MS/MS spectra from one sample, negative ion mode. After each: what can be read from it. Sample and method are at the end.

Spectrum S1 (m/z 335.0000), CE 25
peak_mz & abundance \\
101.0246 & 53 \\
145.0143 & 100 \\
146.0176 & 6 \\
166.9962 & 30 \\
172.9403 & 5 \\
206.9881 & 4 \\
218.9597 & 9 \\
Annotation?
Fragments with one fitting formula: 101.0246 C4H5O3-. Tentative formulas, best first: C12H12ClO7S- (score 0.11, explains 66%).

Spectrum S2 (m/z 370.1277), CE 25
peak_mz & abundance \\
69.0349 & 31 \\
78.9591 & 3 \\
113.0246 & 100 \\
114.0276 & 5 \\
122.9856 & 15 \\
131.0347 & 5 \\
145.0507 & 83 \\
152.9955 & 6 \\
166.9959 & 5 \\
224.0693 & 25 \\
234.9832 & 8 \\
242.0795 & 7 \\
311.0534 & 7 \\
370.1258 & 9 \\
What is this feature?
Precursor loses C6H10O4 to 224.0693. Fragments with one fitting formula: 145.0507 C6H9O4-, 113.0246 C5H5O3-, 69.0349 C4H5O-. Often a marker: 113.0246 (hexuronic acid or hexose fragment); isomers are possible. Tentative formulas, best first: C13H25NO9P- (score 0.30, explains 86%).

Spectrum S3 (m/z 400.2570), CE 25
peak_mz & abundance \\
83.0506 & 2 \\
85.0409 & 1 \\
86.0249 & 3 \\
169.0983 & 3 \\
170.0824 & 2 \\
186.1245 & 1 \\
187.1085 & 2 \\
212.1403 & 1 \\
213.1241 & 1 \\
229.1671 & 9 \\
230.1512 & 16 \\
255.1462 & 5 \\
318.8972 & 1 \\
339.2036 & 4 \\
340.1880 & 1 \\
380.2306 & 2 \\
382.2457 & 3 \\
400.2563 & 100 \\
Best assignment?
C18H34N5O5-; most likely C18H35N5O5 as [M-H]-. No structure assigned.
Fragment ions: 83.0506 = C5H7O-; 85.0409 = C3H5N2O-; 86.0249 = C3H4NO2-; 169.0983 = C8H13N2O2-; 170.0824 = C8H12NO3-; 186.1245 = C8H16N3O2-; 187.1085 = C8H15N2O3-; 212.1403 = C10H18N3O2-; 213.1241 = C10H17N2O3-; 229.1671 = C10H21N4O2-; 230.1512 = C10H20N3O3-; 255.1462 = C11H19N4O3-; 339.2036 = C16H27N4O4- loss of C2H7NO; 340.1880 = C16H26N3O5- loss of C2H8N2; 382.2457 = C18H32N5O4- loss of H2O; 400.2563 = C18H34N5O5- precursor
Ranked candidates for C18H35N5O5 [M-H]-: 0.11 NCCNC(=O)CCCCC(=O)NCCNC(=O)CCCCC(=O)NCCO (in silico); 0.89 none of these

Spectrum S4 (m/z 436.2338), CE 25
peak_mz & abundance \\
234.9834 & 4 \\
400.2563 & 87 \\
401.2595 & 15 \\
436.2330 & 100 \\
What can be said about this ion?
C18H35ClN5O5-; most likely C18H35N5O5 as [M+Cl]-. No structure assigned. This ion alone may not settle the call.
Fragment ions: 400.2563 = C18H34N5O5- loss of HCl; 436.2330 = C18H35ClN5O5- precursor

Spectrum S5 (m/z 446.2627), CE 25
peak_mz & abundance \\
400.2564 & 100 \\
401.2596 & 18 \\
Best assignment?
Best ion formula, uncertain: C19H36N5O7-.
Fragment ions: 400.2564 = C18H34N5O5- loss of CH2O2

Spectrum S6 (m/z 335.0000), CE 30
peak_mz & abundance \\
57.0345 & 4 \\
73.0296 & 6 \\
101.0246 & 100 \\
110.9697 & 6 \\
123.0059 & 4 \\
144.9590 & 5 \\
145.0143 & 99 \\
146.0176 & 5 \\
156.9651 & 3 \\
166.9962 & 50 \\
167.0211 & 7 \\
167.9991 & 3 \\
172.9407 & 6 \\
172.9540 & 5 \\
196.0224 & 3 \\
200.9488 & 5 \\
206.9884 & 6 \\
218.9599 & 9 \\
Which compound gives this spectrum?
Fragments with one fitting formula: 101.0246 C4H5O3-, 73.0296 C3H5O2-.

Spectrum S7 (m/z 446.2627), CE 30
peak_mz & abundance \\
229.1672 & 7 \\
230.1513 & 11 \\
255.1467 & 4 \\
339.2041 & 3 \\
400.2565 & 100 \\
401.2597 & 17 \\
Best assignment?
Best ion formula, uncertain: C19H36N5O7-.
Fragment ions: 229.1672 = C10H21N4O2-; 230.1513 = C10H20N3O3-; 400.2565 = C18H34N5O5- loss of CH2O2

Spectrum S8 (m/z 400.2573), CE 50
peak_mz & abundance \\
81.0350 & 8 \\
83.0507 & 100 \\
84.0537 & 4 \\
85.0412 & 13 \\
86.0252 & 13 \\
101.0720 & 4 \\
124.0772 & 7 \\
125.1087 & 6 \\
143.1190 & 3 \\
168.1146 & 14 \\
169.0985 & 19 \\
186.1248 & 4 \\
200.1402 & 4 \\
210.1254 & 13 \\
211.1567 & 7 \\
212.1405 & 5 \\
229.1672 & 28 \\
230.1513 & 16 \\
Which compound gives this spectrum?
C18H34N5O5-; most likely C18H35N5O5 as [M-H]-. No structure assigned. This scan alone may not settle the call.
Fragment ions: 81.0350 = C5H5O-; 83.0507 = C5H7O-; 85.0412 = C3H5N2O-; 86.0252 = C3H4NO2-; 124.0772 = C7H10NO-; 125.1087 = C7H13N2-; 168.1146 = C8H14N3O-; 169.0985 = C8H13N2O2-; 211.1567 = C10H19N4O-; 212.1405 = C10H18N3O2-; 229.1672 = C10H21N4O2-; 230.1513 = C10H20N3O3-

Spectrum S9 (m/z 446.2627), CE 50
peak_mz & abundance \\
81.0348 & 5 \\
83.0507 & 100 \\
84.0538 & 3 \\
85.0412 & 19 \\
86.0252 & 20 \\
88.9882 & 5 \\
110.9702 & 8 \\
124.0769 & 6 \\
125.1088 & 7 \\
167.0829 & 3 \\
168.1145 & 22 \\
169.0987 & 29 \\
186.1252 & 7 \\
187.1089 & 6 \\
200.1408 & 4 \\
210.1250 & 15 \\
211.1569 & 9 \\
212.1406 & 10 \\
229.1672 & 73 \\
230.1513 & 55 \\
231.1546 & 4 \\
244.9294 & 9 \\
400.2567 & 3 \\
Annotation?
Best ion formula, uncertain: C19H36N5O7-. This scan alone may not settle the call.
Fragment ions: 81.0348 = C5H5O-; 83.0507 = C5H7O-; 85.0412 = C3H5N2O-; 86.0252 = C3H4NO2-; 88.9882 = C2HO4-; 124.0769 = C7H10NO-; 125.1088 = C7H13N2-; 168.1145 = C8H14N3O-; 169.0987 = C8H13N2O2-; 186.1252 = C8H16N3O2-; 187.1089 = C8H15N2O3-; 210.1250 = C10H16N3O2-; 211.1569 = C10H19N4O-; 212.1406 = C10H18N3O2-; 229.1672 = C10H21N4O2-; 230.1513 = C10H20N3O3-

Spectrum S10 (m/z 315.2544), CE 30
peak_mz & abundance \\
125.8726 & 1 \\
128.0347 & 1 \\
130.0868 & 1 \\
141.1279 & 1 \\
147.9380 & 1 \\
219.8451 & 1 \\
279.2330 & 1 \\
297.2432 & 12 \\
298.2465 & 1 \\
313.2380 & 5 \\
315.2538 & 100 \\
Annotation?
Likely 9,10-Dihydroxystearic acid, CCCCCCCCC(O)C(O)CCCCCCCC(=O)O or a close isomer (C18H36O4, [M-H]-). Class: Fatty Acyls.
Fragment ions: 141.1279 = C9H17O-; 279.2330 = C18H31O2- loss of 2 H2O; 297.2432 = C18H33O3- loss of H2O; 315.2538 = C18H35O4- precursor
Ranked candidates for C18H36O4 [M-H]-: 0.79 9,10-Dihydroxystearic acid, CCCCCCCCC(O)C(O)CCCCCCCC(=O)O; 0.03 10,11-dihydroxy stearic acid, CCCCCCCC(O)C(O)CCCCCCCCC(=O)O; 0.18 none of these

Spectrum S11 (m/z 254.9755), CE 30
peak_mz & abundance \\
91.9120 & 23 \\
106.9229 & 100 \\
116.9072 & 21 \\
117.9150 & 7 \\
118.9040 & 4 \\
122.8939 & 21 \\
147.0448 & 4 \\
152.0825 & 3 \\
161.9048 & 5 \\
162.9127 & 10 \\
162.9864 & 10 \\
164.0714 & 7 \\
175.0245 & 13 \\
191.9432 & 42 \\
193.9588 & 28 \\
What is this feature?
Reads as inorganic or metal-containing ion.

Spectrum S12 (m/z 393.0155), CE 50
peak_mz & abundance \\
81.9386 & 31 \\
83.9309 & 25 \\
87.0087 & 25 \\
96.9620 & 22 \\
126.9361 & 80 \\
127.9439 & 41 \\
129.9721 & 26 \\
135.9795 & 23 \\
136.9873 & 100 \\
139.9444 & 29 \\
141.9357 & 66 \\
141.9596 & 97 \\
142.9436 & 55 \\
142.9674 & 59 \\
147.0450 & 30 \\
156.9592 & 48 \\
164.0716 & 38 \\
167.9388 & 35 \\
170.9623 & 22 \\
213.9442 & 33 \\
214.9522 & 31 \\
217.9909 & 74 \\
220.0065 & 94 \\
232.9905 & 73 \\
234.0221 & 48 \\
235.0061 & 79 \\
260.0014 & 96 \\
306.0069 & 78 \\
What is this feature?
Reads as inorganic or metal-containing ion.

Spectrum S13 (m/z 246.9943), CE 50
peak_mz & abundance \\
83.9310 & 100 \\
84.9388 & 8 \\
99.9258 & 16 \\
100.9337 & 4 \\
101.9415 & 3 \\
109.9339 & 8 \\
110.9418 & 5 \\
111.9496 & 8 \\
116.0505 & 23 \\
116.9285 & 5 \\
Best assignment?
Reads as inorganic or metal-containing ion.

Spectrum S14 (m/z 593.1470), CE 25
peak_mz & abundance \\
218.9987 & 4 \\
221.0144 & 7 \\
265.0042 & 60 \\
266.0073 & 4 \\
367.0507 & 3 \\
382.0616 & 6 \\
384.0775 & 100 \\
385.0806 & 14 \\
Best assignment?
Tentative formulas, best first: C22H29N2O17- (score 0.47, explains 100%).

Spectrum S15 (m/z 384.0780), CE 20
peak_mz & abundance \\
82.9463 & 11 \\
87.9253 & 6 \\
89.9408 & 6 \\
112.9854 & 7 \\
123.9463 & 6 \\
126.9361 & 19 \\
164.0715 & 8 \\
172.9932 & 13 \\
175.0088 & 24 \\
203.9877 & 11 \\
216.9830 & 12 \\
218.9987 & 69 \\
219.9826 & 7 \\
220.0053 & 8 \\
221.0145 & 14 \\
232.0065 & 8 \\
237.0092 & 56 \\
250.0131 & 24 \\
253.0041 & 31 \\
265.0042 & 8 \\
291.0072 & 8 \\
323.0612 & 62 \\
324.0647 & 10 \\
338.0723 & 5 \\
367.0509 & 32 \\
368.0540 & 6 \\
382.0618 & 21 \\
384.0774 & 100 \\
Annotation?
Likely iron adduct ion: FeC18H20N2O4-.

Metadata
Source given for the study: Homo sapiens
Data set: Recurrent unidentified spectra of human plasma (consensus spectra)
